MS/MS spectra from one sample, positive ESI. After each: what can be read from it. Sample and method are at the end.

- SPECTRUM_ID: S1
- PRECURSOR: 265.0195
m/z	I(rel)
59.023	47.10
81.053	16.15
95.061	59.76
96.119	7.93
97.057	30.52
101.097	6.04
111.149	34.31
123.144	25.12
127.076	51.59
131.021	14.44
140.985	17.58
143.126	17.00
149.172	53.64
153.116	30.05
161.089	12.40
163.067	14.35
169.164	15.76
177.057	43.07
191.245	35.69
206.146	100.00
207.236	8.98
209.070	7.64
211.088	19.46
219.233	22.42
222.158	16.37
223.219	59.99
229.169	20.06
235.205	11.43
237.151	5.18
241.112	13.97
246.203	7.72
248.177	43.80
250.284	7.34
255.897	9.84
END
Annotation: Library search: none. No confident formula. Retention time: 3736 s.

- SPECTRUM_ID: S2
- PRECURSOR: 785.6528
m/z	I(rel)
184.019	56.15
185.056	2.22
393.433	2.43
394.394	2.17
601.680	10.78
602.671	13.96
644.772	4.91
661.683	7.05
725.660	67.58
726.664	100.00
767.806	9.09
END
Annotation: Ion formula probably C45H90N2O6P+. A better scan would help confirm this. Retention time: 3790 s.

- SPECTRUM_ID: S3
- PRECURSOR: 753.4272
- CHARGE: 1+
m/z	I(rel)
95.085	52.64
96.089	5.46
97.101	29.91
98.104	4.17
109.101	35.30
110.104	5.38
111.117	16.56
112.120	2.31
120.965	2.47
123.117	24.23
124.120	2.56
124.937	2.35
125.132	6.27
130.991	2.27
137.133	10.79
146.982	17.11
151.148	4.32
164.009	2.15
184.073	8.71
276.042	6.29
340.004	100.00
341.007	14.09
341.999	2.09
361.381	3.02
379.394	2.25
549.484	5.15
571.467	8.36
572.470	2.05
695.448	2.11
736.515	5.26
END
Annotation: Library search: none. No confident formula. Small ions: 137.133 C10H17+, 125.132 C9H17+, 123.117 C9H15+, 111.117 C8H15+, 109.101 C8H13+, 97.101 C7H13+, 95.085 C7H11+. Retention time: 3872 s.

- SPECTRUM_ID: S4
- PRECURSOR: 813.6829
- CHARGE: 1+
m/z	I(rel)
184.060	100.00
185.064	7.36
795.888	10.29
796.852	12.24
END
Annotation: Ion formula C47H94N2O6P+; adduct and structure open. Another ion of the same compound would help confirm this. Retention time: 3875 s.

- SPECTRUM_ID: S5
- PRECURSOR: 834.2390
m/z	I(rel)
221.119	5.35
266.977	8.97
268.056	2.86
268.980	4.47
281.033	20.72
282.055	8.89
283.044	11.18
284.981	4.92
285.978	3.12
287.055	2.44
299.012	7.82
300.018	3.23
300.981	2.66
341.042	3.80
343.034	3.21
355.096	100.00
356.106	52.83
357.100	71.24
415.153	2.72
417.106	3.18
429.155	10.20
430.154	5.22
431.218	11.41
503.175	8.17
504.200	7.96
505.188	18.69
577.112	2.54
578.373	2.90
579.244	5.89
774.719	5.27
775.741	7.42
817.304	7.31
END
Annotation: Likely siloxane background ion. A better scan would help confirm this. Confidence 0.93. Retention time: 3922 s.

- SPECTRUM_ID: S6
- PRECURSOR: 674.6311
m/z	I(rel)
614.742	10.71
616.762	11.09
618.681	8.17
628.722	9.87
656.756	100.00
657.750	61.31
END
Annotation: Likely inorganic or metal-containing ion. Confidence 0.65. Retention time: 3968 s.

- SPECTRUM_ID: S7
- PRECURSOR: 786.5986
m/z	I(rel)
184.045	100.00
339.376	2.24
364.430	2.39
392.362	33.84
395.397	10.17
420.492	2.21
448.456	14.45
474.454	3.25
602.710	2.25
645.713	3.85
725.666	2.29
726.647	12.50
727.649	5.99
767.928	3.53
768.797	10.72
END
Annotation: Ion formula probably C44H85NO8P+. Retention time: 3998 s.

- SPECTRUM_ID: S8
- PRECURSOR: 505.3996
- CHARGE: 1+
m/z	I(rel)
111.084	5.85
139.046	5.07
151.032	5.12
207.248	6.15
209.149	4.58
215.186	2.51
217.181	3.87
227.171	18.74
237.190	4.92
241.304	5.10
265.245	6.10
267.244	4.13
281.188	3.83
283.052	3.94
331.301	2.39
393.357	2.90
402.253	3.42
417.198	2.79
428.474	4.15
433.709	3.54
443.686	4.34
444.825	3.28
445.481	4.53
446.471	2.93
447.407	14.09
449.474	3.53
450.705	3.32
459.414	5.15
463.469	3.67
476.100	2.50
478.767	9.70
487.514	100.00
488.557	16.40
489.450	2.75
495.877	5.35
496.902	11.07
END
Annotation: Ion formula probably C30H53N2O4+. A better scan would help confirm this. Retention time: 4052 s.

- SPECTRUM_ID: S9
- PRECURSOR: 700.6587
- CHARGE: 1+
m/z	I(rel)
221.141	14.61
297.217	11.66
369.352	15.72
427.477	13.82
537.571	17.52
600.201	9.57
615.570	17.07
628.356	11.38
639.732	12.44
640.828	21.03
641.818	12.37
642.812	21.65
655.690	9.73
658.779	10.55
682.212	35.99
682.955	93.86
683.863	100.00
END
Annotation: Ion formula probably C44H87NNaO3+. Another ion of the same compound would help confirm this. Retention time: 4053 s.

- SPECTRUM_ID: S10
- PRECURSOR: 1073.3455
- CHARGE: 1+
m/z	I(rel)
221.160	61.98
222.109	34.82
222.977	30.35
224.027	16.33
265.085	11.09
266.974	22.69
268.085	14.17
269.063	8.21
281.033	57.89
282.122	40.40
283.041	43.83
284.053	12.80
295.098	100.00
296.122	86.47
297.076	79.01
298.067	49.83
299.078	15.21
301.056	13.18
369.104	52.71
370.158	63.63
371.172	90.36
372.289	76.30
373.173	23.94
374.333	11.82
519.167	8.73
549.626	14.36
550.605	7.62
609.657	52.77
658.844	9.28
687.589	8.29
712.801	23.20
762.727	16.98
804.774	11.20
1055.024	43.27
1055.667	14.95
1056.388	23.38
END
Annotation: Likely siloxane background ion. A better scan would help confirm this. Confidence 0.93. Retention time: 4147 s.

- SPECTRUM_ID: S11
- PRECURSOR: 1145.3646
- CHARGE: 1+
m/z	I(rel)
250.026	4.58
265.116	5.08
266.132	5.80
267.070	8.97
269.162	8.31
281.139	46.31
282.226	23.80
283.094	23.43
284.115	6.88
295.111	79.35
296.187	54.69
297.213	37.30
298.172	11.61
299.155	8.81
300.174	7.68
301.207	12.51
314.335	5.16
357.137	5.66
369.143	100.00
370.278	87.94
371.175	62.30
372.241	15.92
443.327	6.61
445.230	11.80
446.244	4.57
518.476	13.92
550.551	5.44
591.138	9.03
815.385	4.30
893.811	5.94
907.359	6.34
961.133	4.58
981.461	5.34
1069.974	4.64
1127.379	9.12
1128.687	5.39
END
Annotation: Ion formula probably C57H58ClN8O16+. Confidence 0.59. Retention time: 4176 s.
Peak formulas, by exact mass: 370.278 C13H36N7O5+ | 300.174 C22H22N+ | 298.172 C9H24N5O6+ | 282.226 C12H26N8+• | 269.162 C11H26ClN2O3+

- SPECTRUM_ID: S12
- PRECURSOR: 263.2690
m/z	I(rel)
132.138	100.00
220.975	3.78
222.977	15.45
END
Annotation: Ion formula probably C14H35N2O2+. Confidence 0.81. Retention time: 4280 s.
Peak formulas, by exact mass: 132.138 C7H18NO+

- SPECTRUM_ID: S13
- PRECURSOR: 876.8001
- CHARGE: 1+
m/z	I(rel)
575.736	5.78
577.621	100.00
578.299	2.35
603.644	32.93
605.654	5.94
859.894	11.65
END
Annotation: Ion formula C55H106NO6+; adduct and structure open. A better scan would help confirm this. Retention time: 4291 s.

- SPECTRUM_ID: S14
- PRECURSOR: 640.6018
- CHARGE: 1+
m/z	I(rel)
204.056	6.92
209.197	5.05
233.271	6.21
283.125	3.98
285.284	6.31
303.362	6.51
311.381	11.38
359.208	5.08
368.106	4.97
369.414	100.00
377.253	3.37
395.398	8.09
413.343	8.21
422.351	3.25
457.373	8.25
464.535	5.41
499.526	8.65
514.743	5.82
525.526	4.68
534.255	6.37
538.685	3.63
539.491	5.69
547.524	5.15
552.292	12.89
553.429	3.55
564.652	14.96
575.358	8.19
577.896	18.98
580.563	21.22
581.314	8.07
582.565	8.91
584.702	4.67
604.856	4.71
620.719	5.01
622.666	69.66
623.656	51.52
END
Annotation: Ion formula probably C43H78NO2+. A better scan would help confirm this. Retention time: 4365 s.

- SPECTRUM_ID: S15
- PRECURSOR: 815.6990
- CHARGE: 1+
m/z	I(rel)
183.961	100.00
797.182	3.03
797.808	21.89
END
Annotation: Ion formula C47H96N2O6P+; adduct and structure open. Some main peaks are unassigned, so the spectrum may be mixed. Retention time: 4454 s.

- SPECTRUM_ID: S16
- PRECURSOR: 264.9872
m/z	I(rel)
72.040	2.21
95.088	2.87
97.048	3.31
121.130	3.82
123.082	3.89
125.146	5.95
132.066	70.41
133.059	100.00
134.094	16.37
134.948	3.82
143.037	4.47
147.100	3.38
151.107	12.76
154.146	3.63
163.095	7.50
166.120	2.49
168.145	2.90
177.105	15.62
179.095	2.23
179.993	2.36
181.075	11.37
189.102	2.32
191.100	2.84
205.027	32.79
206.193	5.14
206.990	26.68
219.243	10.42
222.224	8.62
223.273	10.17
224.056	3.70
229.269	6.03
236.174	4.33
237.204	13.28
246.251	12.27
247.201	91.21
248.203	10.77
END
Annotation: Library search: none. No confident formula. Retention time: 4793 s.

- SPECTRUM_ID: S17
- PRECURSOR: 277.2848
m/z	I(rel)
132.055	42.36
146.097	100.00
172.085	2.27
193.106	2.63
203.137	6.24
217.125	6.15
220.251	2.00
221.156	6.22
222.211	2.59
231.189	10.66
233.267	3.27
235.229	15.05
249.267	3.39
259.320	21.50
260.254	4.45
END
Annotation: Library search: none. No confident formula. Retention time: 4995 s.

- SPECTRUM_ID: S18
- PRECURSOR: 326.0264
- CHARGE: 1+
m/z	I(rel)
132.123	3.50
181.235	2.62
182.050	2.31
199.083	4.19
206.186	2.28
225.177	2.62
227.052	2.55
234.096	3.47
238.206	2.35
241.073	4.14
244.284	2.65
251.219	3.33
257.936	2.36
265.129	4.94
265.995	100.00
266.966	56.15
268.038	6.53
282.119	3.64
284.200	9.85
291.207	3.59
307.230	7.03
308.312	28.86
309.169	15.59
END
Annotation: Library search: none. Candidate ion formulas, none certain: C12H12N3O4S2+ 0.39. Retention time: 5240 s.

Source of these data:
Source: Homo sapiens
Mass spectrometer: LTQ Orbitrap Velos
Method: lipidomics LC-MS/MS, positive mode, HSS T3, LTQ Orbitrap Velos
Treatment: mock infection (no virus)
Time: 24 h
Material: primary lung fibroblasts
Project: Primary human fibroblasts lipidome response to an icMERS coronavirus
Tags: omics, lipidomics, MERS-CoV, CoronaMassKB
